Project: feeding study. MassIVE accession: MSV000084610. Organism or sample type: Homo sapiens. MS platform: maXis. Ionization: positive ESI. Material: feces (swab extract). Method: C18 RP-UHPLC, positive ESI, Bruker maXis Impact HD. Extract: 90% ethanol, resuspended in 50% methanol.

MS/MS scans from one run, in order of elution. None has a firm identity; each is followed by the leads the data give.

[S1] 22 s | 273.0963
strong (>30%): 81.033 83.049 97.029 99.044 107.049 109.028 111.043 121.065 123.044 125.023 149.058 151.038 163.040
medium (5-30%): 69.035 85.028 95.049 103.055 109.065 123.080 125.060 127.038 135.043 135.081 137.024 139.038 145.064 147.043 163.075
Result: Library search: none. No formula scored well. Mass differences fit C6H10O4 to 127.038, C6H10O5 to 111.043. Small ions: 69.035 C4H5O+.

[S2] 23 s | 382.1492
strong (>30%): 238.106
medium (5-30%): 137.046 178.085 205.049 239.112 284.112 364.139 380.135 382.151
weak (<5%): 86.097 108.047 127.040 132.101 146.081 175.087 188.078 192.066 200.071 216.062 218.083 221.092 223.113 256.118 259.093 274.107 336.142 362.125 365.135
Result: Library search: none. Formula candidates: C18H24NO8+ (86% of fragment height). Top candidate: [M+H]+ of C18H23NO8. Assuming C18H24NO8+: fragments: 364.139 C18H22NO7+, 336.142 C17H22NO6+, 284.112 C13H18NO6+, 238.106 C12H16NO4+, 205.049 C11H9O4+, 178.085 C10H12NO2+, 86.097 C5H12N+. Mass differences fit H2O to 364.139.

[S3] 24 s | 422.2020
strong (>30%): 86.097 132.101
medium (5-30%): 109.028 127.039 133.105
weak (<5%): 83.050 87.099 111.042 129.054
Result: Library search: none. Formula candidates: C22H32NO5S+ (93% of fragment height). Small ions: 86.097 C5H12N+. Often a marker: 86.097 (leucine or isoleucine immonium); isomers are possible.

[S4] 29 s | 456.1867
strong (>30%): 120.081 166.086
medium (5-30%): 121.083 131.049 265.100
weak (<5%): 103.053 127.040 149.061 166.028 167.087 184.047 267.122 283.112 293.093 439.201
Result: Likely formula C21H29NO10 ([M+H]+, ion C21H30NO10+). Class: Carboxylic acids and derivatives.
Peak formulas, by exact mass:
166.086: C9H12NO2+
131.049: C9H7O+
120.081: C8H10N+

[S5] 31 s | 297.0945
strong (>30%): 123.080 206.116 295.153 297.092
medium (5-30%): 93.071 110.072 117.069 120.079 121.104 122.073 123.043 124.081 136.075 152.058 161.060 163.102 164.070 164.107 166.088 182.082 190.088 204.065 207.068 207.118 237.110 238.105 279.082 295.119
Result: Tentative composition C10H21N2O4S2+. A better scan would help confirm this.

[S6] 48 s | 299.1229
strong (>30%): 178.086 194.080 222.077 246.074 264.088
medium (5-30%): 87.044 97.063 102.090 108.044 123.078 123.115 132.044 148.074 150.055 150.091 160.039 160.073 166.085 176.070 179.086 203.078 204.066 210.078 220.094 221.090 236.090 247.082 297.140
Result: Tentative composition C13H19N2O6+.
Peak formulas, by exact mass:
264.088: C13H14NO5+ (loss of H2O + NH3)
246.074: C13H12NO4+ (loss of 2 H2O + NH3)
236.090: C12H14NO4+ (loss of CH5NO2)
222.077: C11H12NO4+ (loss of C2H7NO2)
221.090: C11H13N2O3+ (loss of C2H6O3)
204.066: C11H10NO3+ (loss of C2H9NO3)
194.080: C10H12NO3+
178.086: C10H12NO2+
176.070: C10H10NO2+
166.085: C9H12NO2+
160.039: C9H6NO2+
150.091: C9H12NO+
150.055: C8H8NO2+
148.074: C9H10NO+
132.044: C8H6NO+
123.115: C9H15+
108.044: C6H6NO+
102.090: C5H12NO+
97.063: C6H9O+
87.044: C4H7O2+

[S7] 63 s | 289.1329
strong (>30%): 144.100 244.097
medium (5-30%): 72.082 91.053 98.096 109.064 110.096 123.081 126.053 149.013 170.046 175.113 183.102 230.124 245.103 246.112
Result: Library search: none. No formula scored well. Small ions: 110.096 C7H12N+, 98.096 C6H12N+.

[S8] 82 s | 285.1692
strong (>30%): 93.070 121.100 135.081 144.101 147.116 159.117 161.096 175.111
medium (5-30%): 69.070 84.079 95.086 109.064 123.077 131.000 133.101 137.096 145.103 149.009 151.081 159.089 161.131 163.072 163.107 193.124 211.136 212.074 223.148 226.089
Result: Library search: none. No formula scored well. Small ions: 133.101 C10H13+, 95.086 C7H11+, 93.070 C7H9+, 84.079 C5H10N+, 69.070 C5H9+. Often a marker: 84.079 (lysine or pipecolate immonium); isomers are possible.

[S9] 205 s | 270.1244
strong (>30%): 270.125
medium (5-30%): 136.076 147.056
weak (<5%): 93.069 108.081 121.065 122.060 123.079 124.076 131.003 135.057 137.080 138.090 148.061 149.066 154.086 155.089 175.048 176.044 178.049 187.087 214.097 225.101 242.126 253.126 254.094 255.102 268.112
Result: Likely formula C15H15N3O2 ([M+H]+, ion C15H16N3O2+). A better scan would help confirm this.
Structure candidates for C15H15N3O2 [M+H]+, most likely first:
0.15 Cc1c[nH]c(Cc2nc3ccc(O)cc3[nH]2)c(C)c1=O (in silico)
0.85 something else
Peak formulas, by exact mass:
270.125: C15H16N3O2+ (precursor)
242.126: C14H16N3O+ (loss of CO)
214.097: C12H12N3O+ (loss of C3H4O)
187.087: C11H11N2O+ (loss of C4H5NO)
176.044: C8H6N3O2+ (loss of C7H10)
175.048: C9H7N2O2+ (loss of C6H9N)
154.086: C8H12NO2+
147.056: C8H7N2O+
138.090: C8H12NO+
136.076: C8H10NO+
124.076: C7H10NO+
121.065: C8H9O+
108.081: C7H10N+

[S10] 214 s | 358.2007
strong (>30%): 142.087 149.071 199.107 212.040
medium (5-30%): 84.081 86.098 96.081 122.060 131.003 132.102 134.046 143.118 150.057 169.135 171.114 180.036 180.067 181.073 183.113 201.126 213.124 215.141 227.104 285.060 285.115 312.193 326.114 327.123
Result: Likely formula C16H27N3O6 ([M+H]+, ion C16H28N3O6+). A better scan would help confirm this.
Peak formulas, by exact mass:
312.193: C15H26N3O4+ (loss of CH2O2)
201.126: C14H17O+
199.107: C9H15N2O3+
183.113: C9H15N2O2+
171.114: C8H15N2O2+
169.135: C9H17N2O+
149.071: C8H9N2O+
143.118: C7H15N2O+
142.087: C7H12NO2+
132.102: C6H14NO2+
122.060: C7H8NO+
96.081: C6H10N+
84.081: C5H10N+

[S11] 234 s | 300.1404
strong (>30%): 267.106 282.129
medium (5-30%): 229.089 230.096 238.103 239.110 254.134 255.120 266.098 268.110 280.114 283.134
weak (<5%): 211.114 214.064 214.101 215.075 228.119 240.115 265.090 269.113 281.120 284.138 298.162
Result: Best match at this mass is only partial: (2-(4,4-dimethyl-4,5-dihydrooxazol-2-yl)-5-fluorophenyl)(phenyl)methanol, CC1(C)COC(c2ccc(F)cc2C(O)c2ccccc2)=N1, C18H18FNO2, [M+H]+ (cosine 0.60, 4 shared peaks). Formula candidates: C18H19FNO2+ (89% of fragment height). Top candidate: [M+H]+ of C18H18FNO2. Assuming C18H19FNO2+: fragment formulas: 282.129 C18H17FNO+, 266.098 C17H13FNO+, 254.134 C17H17FN+, 238.103 C16H13FN+, 228.119 C15H15FN+. Mass differences fit H2O to 282.129, CH2O2 to 254.134.

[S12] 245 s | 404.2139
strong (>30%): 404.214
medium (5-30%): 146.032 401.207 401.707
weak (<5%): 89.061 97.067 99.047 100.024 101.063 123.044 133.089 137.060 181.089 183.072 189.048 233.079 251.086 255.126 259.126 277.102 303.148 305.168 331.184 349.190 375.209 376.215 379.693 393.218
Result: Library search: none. No formula scored well. Mass differences fit CO to 376.215.

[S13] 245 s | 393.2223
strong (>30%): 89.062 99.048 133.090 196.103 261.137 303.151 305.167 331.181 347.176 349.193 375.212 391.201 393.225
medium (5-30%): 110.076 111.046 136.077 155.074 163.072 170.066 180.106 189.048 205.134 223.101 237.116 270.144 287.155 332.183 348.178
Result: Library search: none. No formula scored well. Mass differences fit H2O to 375.212, C2H6O to 347.176.

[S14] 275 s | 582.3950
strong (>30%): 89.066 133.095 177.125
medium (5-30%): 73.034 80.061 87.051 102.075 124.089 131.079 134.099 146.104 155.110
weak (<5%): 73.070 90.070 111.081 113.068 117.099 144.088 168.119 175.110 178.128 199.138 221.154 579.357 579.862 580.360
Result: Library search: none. No formula scored well. Small ions: 133.095 C5H13N2O2+, 131.079 C5H11N2O2+.

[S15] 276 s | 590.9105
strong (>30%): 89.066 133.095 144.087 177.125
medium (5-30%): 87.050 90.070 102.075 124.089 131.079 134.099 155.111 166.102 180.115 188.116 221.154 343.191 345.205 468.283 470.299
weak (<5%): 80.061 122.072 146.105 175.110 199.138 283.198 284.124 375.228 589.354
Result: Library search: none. No formula scored well. Small ions: 133.095 C5H13N2O2+, 131.079 C5H11N2O2+.

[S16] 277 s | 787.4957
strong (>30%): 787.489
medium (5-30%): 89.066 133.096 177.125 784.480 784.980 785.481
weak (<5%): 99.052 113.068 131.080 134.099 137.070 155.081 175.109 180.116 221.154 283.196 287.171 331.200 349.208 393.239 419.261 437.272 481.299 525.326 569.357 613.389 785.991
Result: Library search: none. No formula scored well. Small ions: 133.096 C5H13N2O2+, 131.080 C5H11N2O2+.

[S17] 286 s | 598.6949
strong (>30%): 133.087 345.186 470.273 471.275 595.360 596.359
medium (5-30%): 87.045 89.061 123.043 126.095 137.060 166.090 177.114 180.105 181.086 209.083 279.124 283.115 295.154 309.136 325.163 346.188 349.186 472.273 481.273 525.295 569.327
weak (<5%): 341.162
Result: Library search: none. No formula scored well. Small ions: 89.061 C4H9O2+, 87.045 C4H7O2+. Often a marker: 89.061 (polyethylene glycol unit); isomers are possible.

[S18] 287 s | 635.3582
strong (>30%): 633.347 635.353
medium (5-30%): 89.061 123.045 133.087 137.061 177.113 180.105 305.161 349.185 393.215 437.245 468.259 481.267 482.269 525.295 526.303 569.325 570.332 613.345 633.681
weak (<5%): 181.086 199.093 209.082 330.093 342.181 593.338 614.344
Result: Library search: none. No formula scored well. Small ions: 89.061 C4H9O2+. Often a marker: 89.061 (polyethylene glycol unit); isomers are possible.

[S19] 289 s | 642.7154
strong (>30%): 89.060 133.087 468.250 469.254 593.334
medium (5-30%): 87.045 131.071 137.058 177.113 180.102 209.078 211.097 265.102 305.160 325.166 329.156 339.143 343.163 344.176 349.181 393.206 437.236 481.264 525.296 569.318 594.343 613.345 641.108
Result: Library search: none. No formula scored well. Small ions: 89.060 C4H9O2+, 87.045 C4H7O2+. Often a marker: 89.060 (polyethylene glycol unit); isomers are possible.
